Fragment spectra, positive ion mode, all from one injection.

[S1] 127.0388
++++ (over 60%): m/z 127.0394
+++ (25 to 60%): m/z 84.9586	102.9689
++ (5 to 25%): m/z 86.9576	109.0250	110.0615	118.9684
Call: Likely inorganic or metal-containing ion. Retention 43 s.

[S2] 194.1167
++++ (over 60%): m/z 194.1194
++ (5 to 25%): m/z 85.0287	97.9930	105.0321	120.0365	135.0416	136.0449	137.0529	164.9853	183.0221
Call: Ion formula C11H16NO2+; adduct and structure open. This scan alone may not settle the call. Retention 46 s.

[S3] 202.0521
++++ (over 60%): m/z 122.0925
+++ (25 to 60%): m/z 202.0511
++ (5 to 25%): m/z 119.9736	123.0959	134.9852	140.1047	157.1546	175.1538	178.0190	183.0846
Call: Ion formula C6H13NNaO3S+; adduct and structure open. This scan alone may not settle the call. Some main peaks are unassigned, so the spectrum may be mixed. Retention 49 s.

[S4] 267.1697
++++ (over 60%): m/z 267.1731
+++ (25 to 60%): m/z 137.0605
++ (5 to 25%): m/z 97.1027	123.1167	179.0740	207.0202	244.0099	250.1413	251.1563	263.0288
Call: Ion formula probably C14H23N2O3+. This scan alone may not settle the call. Retention 56 s.

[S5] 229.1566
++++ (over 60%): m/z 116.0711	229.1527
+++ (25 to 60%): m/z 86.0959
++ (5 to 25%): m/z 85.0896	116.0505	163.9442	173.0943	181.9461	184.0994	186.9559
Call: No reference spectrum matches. Ranked ion formulas (unconfirmed): C11H21N2O3+ (score 0.13, explains 38%). Losses from the precursor: C2H7N to 184.0994. Fragments with one fitting formula: 116.0711 C5H10NO2+. Retention 60 s.

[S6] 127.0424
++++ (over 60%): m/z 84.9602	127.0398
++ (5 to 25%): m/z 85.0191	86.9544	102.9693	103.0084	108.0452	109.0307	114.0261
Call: Likely inorganic or metal-containing ion. Retention 70 s.

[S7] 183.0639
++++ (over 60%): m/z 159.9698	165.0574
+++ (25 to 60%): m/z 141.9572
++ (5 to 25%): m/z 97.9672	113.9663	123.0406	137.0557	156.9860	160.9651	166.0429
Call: Ion formula probably C9H11O4+. This scan alone may not settle the call. Some main peaks are unassigned, so the spectrum may be mixed. Retention 70 s.

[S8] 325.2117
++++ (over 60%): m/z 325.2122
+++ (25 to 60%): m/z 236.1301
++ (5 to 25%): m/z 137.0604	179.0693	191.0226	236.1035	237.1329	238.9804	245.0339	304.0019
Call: Ion formula probably C17H29N2O4+. Retention 86 s.

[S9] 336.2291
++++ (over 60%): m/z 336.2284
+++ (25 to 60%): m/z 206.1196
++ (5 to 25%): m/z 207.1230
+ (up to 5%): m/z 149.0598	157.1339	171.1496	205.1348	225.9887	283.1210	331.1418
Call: Likely formula C18H29N3O3 ([M+H]+, ion C18H30N3O3+). This scan alone may not settle the call. Retention 87 s.
Assigned peaks: 336.2284 = C18H30N3O3+ (precursor); 206.1196 = C12H16NO2+; 149.0598 = C9H9O2+

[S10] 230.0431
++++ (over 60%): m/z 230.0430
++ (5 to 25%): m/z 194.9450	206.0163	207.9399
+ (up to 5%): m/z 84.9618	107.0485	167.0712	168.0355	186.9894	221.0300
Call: Ion formula probably C10H9NNaO4+. This ion alone may not settle the call. Retention 91 s.

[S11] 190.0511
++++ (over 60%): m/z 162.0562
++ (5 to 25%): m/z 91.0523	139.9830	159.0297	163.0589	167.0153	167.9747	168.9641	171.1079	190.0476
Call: [M+H]+ of C10H7NO3; best candidate, uncertain: Kynurenic acid, O=C(O)c1cc(=O)c2ccccc2[nH]1. This scan alone may not settle the call. Retention 92 s.
Ranked candidates for C10H7NO3 [M+H]+: Kynurenic acid, O=C(O)c1cc(=O)c2ccccc2[nH]1 (69%); something else (31%)
Assigned peaks: 162.0562 = C9H8NO2+ loss of CO

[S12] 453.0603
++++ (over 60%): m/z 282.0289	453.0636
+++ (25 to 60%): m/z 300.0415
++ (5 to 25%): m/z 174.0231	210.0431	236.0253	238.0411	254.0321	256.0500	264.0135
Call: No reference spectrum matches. Ranked ion formulas (unconfirmed): C18H17N2O10S+ (score 0.17, explains 84%). Retention 93 s.

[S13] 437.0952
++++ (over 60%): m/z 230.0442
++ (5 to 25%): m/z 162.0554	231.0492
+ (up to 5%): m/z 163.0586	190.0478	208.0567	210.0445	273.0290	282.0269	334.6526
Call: Ion formula probably C20H18N2NaO8+. Retention 95 s.
Assigned peaks: 190.0478 = C8H9NNaO3+; 162.0554 = C9H8NO2+

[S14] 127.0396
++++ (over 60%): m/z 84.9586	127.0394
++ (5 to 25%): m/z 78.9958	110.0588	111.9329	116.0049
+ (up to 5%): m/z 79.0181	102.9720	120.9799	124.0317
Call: Ion formula probably C6H7O3+. This scan alone may not settle the call. Retention 99 s.

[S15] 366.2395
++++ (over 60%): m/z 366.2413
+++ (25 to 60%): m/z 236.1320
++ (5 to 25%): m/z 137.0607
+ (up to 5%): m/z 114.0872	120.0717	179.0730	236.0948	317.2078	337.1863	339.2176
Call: Likely formula C19H31N3O4 ([M+H]+, ion C19H32N3O4+). Likely class: Phenols. This scan alone may not settle the call. Retention 112 s.
Ranked candidates for C19H31N3O4 [M+H]+: COc1cc(CCC(=O)NCCCNCCCCNC(C)=O)ccc1O (in silico) (18%); something else (82%)
Assigned peaks: 366.2413 = C19H32N3O4+ (precursor); 137.0607 = C8H9O2+

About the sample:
Species: Homo sapiens
MS platform: impact
Study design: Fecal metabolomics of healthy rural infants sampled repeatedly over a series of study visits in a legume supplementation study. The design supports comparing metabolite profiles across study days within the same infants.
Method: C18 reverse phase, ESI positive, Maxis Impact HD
Material: feces
Clinical group: healthy
Extract: ethanol-water (9:1)
Time: day 18
Dataset: Malawi Legume Study
Repository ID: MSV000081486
